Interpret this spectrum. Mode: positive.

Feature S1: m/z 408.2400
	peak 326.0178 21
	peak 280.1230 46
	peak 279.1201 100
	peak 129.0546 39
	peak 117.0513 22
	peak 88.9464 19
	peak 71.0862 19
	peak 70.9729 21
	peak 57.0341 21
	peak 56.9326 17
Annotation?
Fragments with one fitting formula: 129.0546 C6H9O3+, 71.0862 C5H11+, 57.0341 C3H5O+. Retention time: 266 s.

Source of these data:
Species: Mus musculus
Mass spectrometer: Q Exactive
Preparation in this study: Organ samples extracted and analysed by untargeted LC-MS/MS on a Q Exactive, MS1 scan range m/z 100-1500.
Sex: female
Material: lung
Dataset: ABX 3D Mouse Plates 22-28
